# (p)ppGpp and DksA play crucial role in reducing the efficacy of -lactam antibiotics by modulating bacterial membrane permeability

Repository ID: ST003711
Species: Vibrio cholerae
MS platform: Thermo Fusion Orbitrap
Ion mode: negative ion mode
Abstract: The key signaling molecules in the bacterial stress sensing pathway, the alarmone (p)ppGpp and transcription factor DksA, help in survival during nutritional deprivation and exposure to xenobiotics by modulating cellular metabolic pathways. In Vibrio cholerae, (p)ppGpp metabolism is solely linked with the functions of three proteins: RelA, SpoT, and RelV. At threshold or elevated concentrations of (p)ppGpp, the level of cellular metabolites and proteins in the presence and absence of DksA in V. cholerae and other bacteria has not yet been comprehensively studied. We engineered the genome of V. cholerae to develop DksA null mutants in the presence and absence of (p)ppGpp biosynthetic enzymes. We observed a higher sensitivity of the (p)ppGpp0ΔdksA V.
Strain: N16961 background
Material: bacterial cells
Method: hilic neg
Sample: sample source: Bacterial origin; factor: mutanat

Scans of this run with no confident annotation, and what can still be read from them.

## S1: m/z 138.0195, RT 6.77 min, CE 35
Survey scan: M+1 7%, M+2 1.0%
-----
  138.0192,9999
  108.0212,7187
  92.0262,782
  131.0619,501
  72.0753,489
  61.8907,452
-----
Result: C6H4NO3-; most likely C6H5NO3 as [M-H]-. No structure assigned.

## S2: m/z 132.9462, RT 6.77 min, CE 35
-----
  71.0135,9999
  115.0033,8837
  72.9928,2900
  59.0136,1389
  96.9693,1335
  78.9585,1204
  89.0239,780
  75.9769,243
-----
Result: Unassigned. The spectrum may be mixed.

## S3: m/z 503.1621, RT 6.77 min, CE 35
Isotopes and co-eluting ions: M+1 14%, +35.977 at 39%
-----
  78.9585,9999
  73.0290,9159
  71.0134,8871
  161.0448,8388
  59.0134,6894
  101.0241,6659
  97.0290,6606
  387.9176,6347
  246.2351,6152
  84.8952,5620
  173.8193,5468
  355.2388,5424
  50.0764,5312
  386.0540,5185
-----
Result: The ion is C18H31O16-.

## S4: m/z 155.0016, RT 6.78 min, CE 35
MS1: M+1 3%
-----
  59.0135,9999 [C2H3O2-]
  78.9587,681
  76.9696,243
  96.9691,226
-----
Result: Ion formula probably C3H7O5S-. The call may need more than this one scan.
Possible structures for C3H8O5S [M-H]- (probability): LLQ, O=S(=O)(O)CC(O)CO: 0.45 | 2,2-dihydroxypropane-1-sulfonic acid, CC(O)(O)CS(=O)(=O)O: 0.03 | not listed: 0.52

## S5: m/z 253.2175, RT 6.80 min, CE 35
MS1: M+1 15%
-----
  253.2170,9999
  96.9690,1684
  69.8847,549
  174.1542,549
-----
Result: Ion formula probably C16H29O2-.

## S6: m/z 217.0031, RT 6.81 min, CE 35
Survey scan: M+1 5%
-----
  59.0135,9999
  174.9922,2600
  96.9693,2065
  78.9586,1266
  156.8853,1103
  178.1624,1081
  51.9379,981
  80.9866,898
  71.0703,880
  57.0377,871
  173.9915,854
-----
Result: Mass differences fit C2H2O to 174.9922. Tentative formulas, best first: C4H11O6P2- 0.30.

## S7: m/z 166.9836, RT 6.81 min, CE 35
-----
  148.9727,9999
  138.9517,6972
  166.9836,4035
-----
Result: Reads as inorganic or metal-containing ion. A better scan would help confirm this.

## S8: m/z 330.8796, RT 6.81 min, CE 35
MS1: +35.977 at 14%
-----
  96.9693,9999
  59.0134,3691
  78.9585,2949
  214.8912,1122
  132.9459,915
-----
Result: Reads as inorganic or metal-containing ion.

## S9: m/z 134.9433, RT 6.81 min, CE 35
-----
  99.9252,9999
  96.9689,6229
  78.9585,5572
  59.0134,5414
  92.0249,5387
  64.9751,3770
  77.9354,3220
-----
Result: Reads as inorganic or metal-containing ion. The spectrum may be mixed.

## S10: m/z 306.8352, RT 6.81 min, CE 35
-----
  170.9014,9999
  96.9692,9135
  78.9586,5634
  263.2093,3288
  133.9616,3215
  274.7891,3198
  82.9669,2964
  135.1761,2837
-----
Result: Probably not a sample metabolite as such: salt cluster ion, H4O8ClP2K2-.

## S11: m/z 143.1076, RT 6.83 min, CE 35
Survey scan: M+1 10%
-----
  59.0135,9999 [C2H3O2-]
  143.1073,2588 [C8H15O2- (precursor)]
  80.9163,404
  78.9586,254
  53.0487,211
-----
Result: C8H15O2-; most likely C8H16O2 as [M-H]-. No structure assigned.
Possible structures for C8H16O2 [M-H]- (probability): octanoate, CCCCCCCC(=O)O: 0.09 | Hexyl acetate, CCCCCCOC(C)=O: 0.06 | 3,3-dimethylhexanoic acid, CCCC(C)(C)CC(=O)O: 0.03 | oct-4-ene-1,2-diol, CCCC=CCC(O)CO: 0.03 | 3,5-dimethylhexanoic acid, CC(C)CC(C)CC(=O)O: 0.03 | not listed: 0.76

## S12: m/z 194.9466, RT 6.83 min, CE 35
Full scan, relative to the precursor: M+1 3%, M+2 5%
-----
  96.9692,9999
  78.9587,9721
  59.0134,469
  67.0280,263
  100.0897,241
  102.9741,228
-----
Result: Probably not a sample metabolite as such: salt cluster ion, C2H5O6PK-.

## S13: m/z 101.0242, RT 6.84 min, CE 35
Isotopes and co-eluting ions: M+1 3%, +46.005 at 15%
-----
  59.0135,9999 [C2H3O2-]
  57.0342,2107 [C3H5O-]
  101.0240,1921 [C4H5O3- (precursor)]
  84.9005,1407
-----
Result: Ion formula probably C4H5O3-.

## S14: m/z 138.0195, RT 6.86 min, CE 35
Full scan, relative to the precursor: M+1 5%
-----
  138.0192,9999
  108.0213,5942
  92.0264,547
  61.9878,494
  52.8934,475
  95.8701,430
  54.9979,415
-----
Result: C6H4NO3-; most likely C6H5NO3 as [M-H]-. No structure assigned.

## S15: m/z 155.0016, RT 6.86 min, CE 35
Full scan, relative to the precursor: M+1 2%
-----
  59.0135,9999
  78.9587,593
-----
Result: Tentative formulas, best first: C3H7O5S- 0.54. Top candidate: [M-H]- of C3H8O5S.
